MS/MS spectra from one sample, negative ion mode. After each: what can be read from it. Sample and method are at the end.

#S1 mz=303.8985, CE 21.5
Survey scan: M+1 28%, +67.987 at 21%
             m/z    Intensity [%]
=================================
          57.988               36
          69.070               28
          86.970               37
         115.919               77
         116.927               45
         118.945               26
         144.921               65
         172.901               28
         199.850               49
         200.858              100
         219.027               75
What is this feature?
Likely inorganic or metal-containing ion. Confidence 0.65. Retention 14.3 min.

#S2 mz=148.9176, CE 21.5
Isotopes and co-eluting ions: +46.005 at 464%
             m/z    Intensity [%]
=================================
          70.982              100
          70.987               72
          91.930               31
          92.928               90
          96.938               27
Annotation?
Likely inorganic or metal-containing ion. Confidence 0.80. Retention 14.4 min.

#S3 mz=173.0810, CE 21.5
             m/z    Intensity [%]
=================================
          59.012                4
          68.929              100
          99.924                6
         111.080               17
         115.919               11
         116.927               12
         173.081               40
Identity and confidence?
Likely inorganic or metal-containing ion. A better scan would help confirm this. Confidence 0.78. Retention 14.4 min.

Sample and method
Organism or sample type: Solanum lycopersicum
Mass spectrometer: Thermo Q Exactive Plus Orbitrap
Extract: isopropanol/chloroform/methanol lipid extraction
Method: C30 reversed phase, negative mode
Treatment: hypoxia (48 h waterlogging)
Material: roots
Strain: Moneymaker
Study: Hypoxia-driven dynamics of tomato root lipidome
